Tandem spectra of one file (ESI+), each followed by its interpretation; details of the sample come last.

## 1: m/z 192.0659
- 146.0603 <999> C9H8NO+ loss of CH2O2
- 174.0557 <332> C10H8NO2+ loss of H2O
- 192.0663 <146> precursor
- 147.0623 <89>
- 128.0497 <77> C9H6N+ loss of CH2O2 + H2O
ID: Likely (2-oxo-2,3-dihydro-1H-indol-3-yl)acetic acid, O=C(O)CC1C(O)=Nc2ccccc21 (C10H9NO3, [M+H]+). Likely class: Indoles and derivatives. (p = 0.78). Retention time: 2.2 min.
Ranked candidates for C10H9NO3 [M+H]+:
(2-oxo-2,3-dihydro-1H-indol-3-yl)acetic acid, O=C(O)CC1C(O)=Nc2ccccc21: 0.78
4-hydroxy-1,2-dihydroquinoline-2-carboxylic acid, O=C(O)C1C=C(O)c2ccccc2N1: 0.03
not listed: 0.19

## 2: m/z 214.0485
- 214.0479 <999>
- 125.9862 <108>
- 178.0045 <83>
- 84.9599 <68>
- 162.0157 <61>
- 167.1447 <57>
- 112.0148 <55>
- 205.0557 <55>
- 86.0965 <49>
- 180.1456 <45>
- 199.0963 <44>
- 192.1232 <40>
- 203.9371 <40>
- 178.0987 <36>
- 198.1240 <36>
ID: Tentative composition C10H9NNaO3+. This ion alone may not settle the call. Retention time: 2.2 min.

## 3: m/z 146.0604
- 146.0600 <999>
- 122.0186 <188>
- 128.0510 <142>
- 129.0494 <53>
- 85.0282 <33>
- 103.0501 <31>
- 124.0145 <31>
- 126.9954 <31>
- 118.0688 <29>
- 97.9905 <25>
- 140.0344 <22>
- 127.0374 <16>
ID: Ion formula C9H8NO+; adduct and structure open. A better scan would help confirm this. Retention time: 2.2 min.

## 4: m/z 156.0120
- 156.0126 <999> precursor
- 108.0455 <865> C6H6NO+ loss of OS
- 92.0495 <802> C6H6N+ loss of O2S
- 142.9846 <191>
- 110.0657 <127>
- 106.9892 <115>
- 113.9361 <105>
- 130.9993 <83>
- 120.0582 <67>
- 144.8767 <54>
ID: Likely Sulfanilic acid, Nc1ccc(S(=O)(=O)O)cc1 (C6H7NO3S, [M+H-H2O]+). A better scan would help confirm this. (p = 0.72). Retention time: 2.2 min.
Ranked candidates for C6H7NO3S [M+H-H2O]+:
Sulfanilic acid, Nc1ccc(S(=O)(=O)O)cc1: 0.72
Aniline-2-sulfonic acid, Nc1ccccc1S(=O)(=O)O: 0.03
not listed: 0.25

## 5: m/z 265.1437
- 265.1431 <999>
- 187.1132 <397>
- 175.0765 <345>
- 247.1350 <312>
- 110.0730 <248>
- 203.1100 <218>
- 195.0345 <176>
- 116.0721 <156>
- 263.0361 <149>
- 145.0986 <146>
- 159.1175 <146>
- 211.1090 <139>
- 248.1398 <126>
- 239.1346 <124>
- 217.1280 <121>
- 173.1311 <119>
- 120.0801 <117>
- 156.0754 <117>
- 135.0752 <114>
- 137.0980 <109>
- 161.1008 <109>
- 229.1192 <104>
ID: Low-mass fragments fit 159.1175 C12H15+. Formula: undetermined. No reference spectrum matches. Retention time: 2.3 min.

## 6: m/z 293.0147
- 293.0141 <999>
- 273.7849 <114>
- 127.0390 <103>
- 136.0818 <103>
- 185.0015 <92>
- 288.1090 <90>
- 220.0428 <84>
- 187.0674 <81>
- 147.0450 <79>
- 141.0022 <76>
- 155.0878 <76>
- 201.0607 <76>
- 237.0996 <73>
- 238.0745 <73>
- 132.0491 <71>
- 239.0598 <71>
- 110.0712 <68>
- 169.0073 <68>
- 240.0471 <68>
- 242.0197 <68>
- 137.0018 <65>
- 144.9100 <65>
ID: Tentative composition C9H10N4NaO2S2+. A better scan would help confirm this. Retention time: 2.3 min.

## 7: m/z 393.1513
- 393.1533 <999> precursor
- 216.0885 <679>
- 300.1113 <542> C14H14N5O3+ loss of C2H7NO3
- 240.0866 <227> C11H14NO5+
- 375.1399 <149>
- 301.1123 <122>
- 230.1036 <120>
- 246.1017 <99> C13H14N2O3+•
- 218.1032 <83>
- 226.0713 <69> C10H12NO5+
- 202.0761 <66>
- 217.0963 <66>
- 268.0810 <62>
- 225.0687 <54>
- 203.0823 <48> C11H11N2O2+
- 361.1189 <46>
- 333.0754 <45>
- 333.1316 <43> C14H17N6O4+ loss of C2H4O2
- 242.1069 <42>
- 241.0973 <40> C14H13N2O2+
- 140.0322 <35>
- 272.1093 <33>
ID: [M+H]+ of C16H20N6O6; best candidate, uncertain: COC(=O)NC(C(=O)OC)C(O)Cc1c(C)nc2n(C)c3nc[nH]c3c(=O)n12. (p = 0.62). Retention time: 2.3 min.
Ranked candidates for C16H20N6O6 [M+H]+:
COC(=O)NC(C(=O)OC)C(O)Cc1c(C)nc2n(C)c3nc[nH]c3c(=O)n12: 0.62
COC(=O)NC(CC(O)c1c(C)nc2n(C)c3nc[nH]c3c(=O)n12)C(=O)OC (in silico): 0.03
not listed: 0.35

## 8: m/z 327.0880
- 182.0511 <999> C6H8N5S+
- 327.0864 <672> precursor
- 208.0310 <473> C9H8N2O2S+•
- 209.0356 <166>
- 215.1359 <134>
- 134.0467 <101> C5H4N5+
- 192.0368 <94>
- 237.0558 <92> C8H9N6OS+ loss of C3H6O3
- 213.1687 <90>
- 200.1615 <85>
- 277.1656 <81>
- 286.1249 <78>
- 278.0876 <74>
- 217.0005 <72>
- 312.1246 <72>
- 321.0311 <72>
- 175.1132 <69>
- 183.0397 <67>
- 192.0856 <67>
- 209.1397 <67>
- 220.1068 <67>
- 322.9059 <67>
ID: Tentative composition C11H15N6O4S+. (p = 0.56). Retention time: 2.3 min.
Ranked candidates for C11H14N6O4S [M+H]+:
CSc1nc(NC(=O)NC(C(=O)O)C(C)O)c2[nH]cnc2n1: 0.39
not listed: 0.61

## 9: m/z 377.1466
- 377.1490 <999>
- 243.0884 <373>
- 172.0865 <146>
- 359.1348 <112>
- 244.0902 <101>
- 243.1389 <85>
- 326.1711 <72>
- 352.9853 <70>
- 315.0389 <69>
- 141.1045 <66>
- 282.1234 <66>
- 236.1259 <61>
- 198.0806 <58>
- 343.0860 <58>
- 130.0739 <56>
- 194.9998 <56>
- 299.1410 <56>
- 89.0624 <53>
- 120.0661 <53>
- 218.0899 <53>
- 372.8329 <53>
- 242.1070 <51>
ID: [M+H]+ of C17H20N4O6; best candidate, uncertain: Riboflavin, Cc1cc2nc3c(=O)[nH]c(=O)nc-3n(CC(O)C(O)C(O)CO)c2cc1C. Retention time: 2.3 min.

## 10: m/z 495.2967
- 495.2973 <999>
- 225.0921 <111> C15H13O2+
- 466.2698 <89> C27H36N3O4+ loss of CH3N
- 213.0961 <82>
- 478.2636 <74>
- 147.0451 <63> C9H7O2+
- 452.2625 <63>
- 217.1198 <58> C9H17N2O4+
- 271.0947 <54> C14H13N3O3+•
- 155.1191 <45> C8H15N2O+
- 371.1856 <43> C20H25N3O4+•
- 314.1728 <42>
- 327.1196 <40>
- 204.1027 <38> C12H14NO2+
- 294.1756 <34> C19H22N2O+•
- 211.0732 <33> C9H11N2O4+
- 199.1038 <32>
- 315.1757 <32> C23H23O+
- 266.1826 <30>
- 279.1493 <30> C18H19N2O+
- 286.1001 <30>
- 110.1021 <29>
ID: C28H39N4O4+; most likely C28H38N4O4 as [M+H]+. No structure assigned. A better scan would help confirm this. (p = 0.92). Retention time: 2.3 min.

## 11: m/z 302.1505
- 159.0918 <999> C10H11N2+
- 285.1242 <593> C16H17N2O3+ loss of NH3
- 142.1239 <559> C8H16NO+
- 132.0826 <244>
- 302.1503 <229> precursor
- 130.0646 <215>
- 116.0717 <122> C5H10NO2+
- 170.0586 <116>
- 231.0510 <95>
- 257.1685 <88>
- 285.0705 <84>
- 144.0830 <82>
- 164.0682 <76>
- 171.0661 <76>
- 289.1284 <69>
- 189.0726 <63>
- 261.0946 <63>
- 245.0577 <61>
- 251.0772 <61>
- 165.0858 <59>
- 238.0714 <59>
- 268.0174 <55>
ID: [M+H]+ of C16H19N3O3; a weak lead is trp-pro, NC(Cc1c[nH]c2ccccc12)C(=O)N1CCCC1C(=O)O or something close to it. A better scan would help confirm this. (p = 0.69). Retention time: 2.3 min.
Ranked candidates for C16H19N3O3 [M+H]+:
trp-pro, NC(Cc1c[nH]c2ccccc12)C(=O)N1CCCC1C(=O)O: 0.40
not listed: 0.60

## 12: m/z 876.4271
- 204.0865 <999> C8H14NO5+
- 205.0910 <374>
- 186.0754 <304>
- 682.3447 <241> C34H52NO13+
- 144.0675 <208>
- 126.0528 <205>
- 876.4362 <192> precursor
- 407.1214 <175> C16H23O12+
- 664.3687 <165>
- 765.3699 <165> C39H57O15+
- 371.1951 <162> C18H29NO7+•
- 783.3877 <155> C35H61NO18+•
- 138.0525 <146>
- 296.1648 <146> C19H22NO2+
- 774.3929 <129> C37H60NO16+
- 259.8496 <126>
- 778.0734 <122>
- 268.9821 <119>
- 866.4356 <119>
- 109.0218 <116>
- 380.0284 <109> C15H10NO11+
- 874.3719 <109>
ID: Tentative composition C41H66NO19+. (p = 0.60). Retention time: 2.3 min.

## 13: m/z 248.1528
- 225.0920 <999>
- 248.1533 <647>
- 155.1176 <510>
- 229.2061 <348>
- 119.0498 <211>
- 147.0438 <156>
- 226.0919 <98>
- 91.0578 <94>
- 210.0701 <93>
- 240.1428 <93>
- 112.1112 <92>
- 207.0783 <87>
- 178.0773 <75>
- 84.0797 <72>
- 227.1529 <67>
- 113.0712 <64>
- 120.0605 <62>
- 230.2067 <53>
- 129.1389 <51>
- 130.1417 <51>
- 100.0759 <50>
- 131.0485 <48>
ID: Low-mass fragments fit 129.1389 C7H17N2+, 113.0712 C5H9N2O+. Formula: undetermined. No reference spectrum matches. Retention time: 2.3 min.

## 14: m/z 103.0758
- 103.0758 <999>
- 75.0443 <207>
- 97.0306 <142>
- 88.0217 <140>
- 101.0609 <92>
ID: C5H11O2+; most likely C5H10O2 as [M+H]+. No structure assigned. Retention time: 2.4 min.

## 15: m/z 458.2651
- 458.2652 <999> precursor
- 206.1193 <226> C12H16NO2+
- 222.1132 <152> C12H16NO3+
- 456.6735 <73>
- 292.2026 <40> C16H26N3O2+
- 441.2525 <36>
- 294.2182 <34> C16H28N3O2+
- 165.0544 <33> C9H9O3+
- 221.1256 <32>
- 415.1327 <32>
- 207.1193 <31>
- 177.0541 <30> C8H7N3O2+•
- 277.1911 <30> C16H25N2O2+
- 456.1526 <30>
- 310.2117 <29>
- 456.2428 <28>
- 456.1072 <28>
- 324.0931 <27>
- 363.2102 <27> C23H27N2O2+ loss of C2H9NO3
- 114.0455 <26>
- 294.1828 <26> C15H24N3O3+
- 123.0433 <25> C5H5N3O+•
ID: C25H36N3O5+; most likely C25H35N3O5 as [M+H]+. No structure assigned. Likely class: Phenols. A better scan would help confirm this. (p = 0.90). Retention time: 2.4 min.
Ranked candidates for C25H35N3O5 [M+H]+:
O=C(CCc1ccc(O)c(O)c1)NCCCCNCCCNC(=O)CCc1cccc(O)c1 (in silico): 0.14
O=C(CCc1ccc(O)c(O)c1)NCCCCNCCCNC(=O)CCc1ccc(O)cc1 (in silico): 0.03
not listed: 0.83

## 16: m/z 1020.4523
- 1020.4509 <999> precursor
- 213.1243 <881> C10H17N2O3+
- 671.3156 <279>
- 874.3895 <249>
- 672.3234 <241>
- 301.1355 <239>
- 273.1352 <196>
- 371.1980 <184>
- 504.2106 <179>
- 186.0813 <169>
- 270.1438 <169>
- 875.3949 <163>
- 169.0780 <151>
- 402.1749 <151>
- 605.2562 <149>
- 126.0545 <118>
- 204.0945 <116> C16H12+•
- 441.1926 <114>
- 384.1734 <106>
- 654.2985 <98>
- 155.0791 <96>
- 239.0712 <90> C15H11O3+
ID: Tentative composition C45H66N9O18+. (p = 0.52). Retention time: 2.4 min.

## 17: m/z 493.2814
- 493.2826 <999> precursor
- 265.0875 <491> C17H13O3+
- 225.0914 <155> C15H13O2+
- 155.1127 <120>
- 466.2704 <110> C27H36N3O4+ loss of HCN
- 476.2559 <108> C28H34N3O4+ loss of NH3
- 214.1937 <88>
- 229.2002 <85>
- 464.2556 <76> C27H34N3O4+ loss of CH3N
- 405.2255 <75>
- 213.0958 <73>
- 251.0741 <73>
- 253.0910 <68> C19H11N+•
- 120.0605 <65>
- 477.2579 <61>
- 280.1000 <57>
- 113.0817 <55> C4H9N4+
- 340.0945 <52>
- 100.0745 <51>
- 205.0848 <51> C10H11N3O2+•
- 269.0786 <49>
- 350.7919 <49>
ID: [M+H]+ of C28H36N4O4; a weak lead is O=C1C2c3cc(ccc3OC2c2ccc(O)cc2)C2CC(O)=NCCCN1CCCCNCCCN2 or something close to it. A better scan would help confirm this. (p = 0.51). Retention time: 2.4 min.
Ranked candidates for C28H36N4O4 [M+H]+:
O=C1C2c3cc(ccc3OC2c2ccc(O)cc2)C2CC(O)=NCCCN1CCCCNCCCN2: 0.34
O=C1CC2NCCCNCCCCN(CCCN1)C(=O)C1c3c(cccc32)OC1c1ccc(O)cc1: 0.10
O=C1CC2NCCCNCCCCN(CCCN1)C(=O)C=Cc1ccc(O)c(c1)Oc1ccc2cc1: 0.05
not listed: 0.51

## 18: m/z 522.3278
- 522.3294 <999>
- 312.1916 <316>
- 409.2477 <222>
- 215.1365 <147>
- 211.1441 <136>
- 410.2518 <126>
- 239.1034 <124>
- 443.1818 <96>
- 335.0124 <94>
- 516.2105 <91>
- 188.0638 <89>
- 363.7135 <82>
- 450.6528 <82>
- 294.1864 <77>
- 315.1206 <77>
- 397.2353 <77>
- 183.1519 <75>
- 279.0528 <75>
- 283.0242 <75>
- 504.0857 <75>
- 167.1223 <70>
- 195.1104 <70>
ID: Tentative composition C26H44N5O6+. A better scan would help confirm this. Retention time: 2.5 min.

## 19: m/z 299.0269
- 299.0288 <999> precursor
- 184.0063 <799> C7H6NO3S+
- 148.0489 <430>
- 116.0266 <285>
- 136.0396 <186> C7H6NO2+
- 120.0426 <140> C5H4N4+•
- 186.0111 <131>
- 142.1239 <120>
- 276.0673 <112>
- 266.1122 <93>
- 99.0452 <90> C5H7O2+
- 163.0966 <88>
- 235.0320 <85>
- 215.0189 <82> C7H9N3OS2+•
- 273.0893 <79>
- 121.0645 <77> C8H9O+
- 297.2097 <77>
- 240.0738 <74>
- 177.0491 <71> C9H9N2S+
- 177.1040 <71>
- 189.1427 <71>
- 227.0722 <71>
ID: Tentative composition C10H11N4O3S2+. (p = 0.58). Retention time: 2.5 min.

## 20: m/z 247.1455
- 247.1456 <999> precursor
- 229.2025 <388>
- 155.1185 <385> C8H15N2O+ loss of C6H4O
- 146.0370 <281> C9H6O2+•
- 210.1017 <224>
- 129.1379 <204>
- 119.0492 <184> C8H7O+
- 112.1133 <154> C7H14N+
- 120.0579 <148> C8H8O+•
- 239.1341 <141>
- 203.0944 <96> C12H13NO2+•
- 203.2257 <61>
- 118.0410 <59> C8H6O+•
- 145.0271 <56>
- 237.0909 <51>
- 161.0218 <43>
- 179.0812 <42> C9H11N2O2+ loss of C5H8
- 147.0436 <41>
- 223.0746 <41>
- 93.0672 <36> C2H9N2O2+
- 100.0784 <36>
- 113.0701 <35>
ID: Tentative composition C14H19N2O2+. A better scan would help confirm this. (p = 0.79). Retention time: 2.5 min.

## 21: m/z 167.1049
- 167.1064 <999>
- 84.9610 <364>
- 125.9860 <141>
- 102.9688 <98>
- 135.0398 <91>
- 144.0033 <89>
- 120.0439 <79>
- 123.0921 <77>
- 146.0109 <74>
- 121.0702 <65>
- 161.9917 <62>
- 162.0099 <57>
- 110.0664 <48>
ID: Reads as inorganic or metal-containing ion. A better scan would help confirm this. (p = 0.76). Retention time: 2.5 min.

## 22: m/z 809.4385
- 809.4431 <999> precursor
- 215.1390 <830> C10H19N2O3+
- 383.2292 <338>
- 367.1979 <335>
- 199.1085 <236> C9H15N2O3+
- 171.1122 <208>
- 286.1753 <203> C11H22N6O3+•
- 581.3264 <145>
- 181.1008 <100>
- 384.2312 <97>
- 216.1469 <88> C8H18N5O2+
- 484.2738 <86>
- 595.3071 <85> C22H43N8O11+
- 204.0890 <81> C9H10N5O+
- 397.2118 <79>
- 229.1169 <77>
- 201.1255 <61>
- 494.2554 <60> C29H36NO6+
- 296.1655 <53> C19H22NO2+
- 256.2645 <51> C16H34NO+
- 278.1467 <51> C9H20N5O5+
- 154.0897 <46>
ID: Tentative composition C37H61N8O12+. (p = 0.56). Retention time: 2.5 min.

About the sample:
Species: Homo sapiens
MS platform: impact
Sample metadata: time: day 2; method: C18 reverse phase, ESI positive, Maxis Impact HD; clinical group: healthy; extract: ethanol-water (9:1); material: feces
Data set: Malawi Legume Study
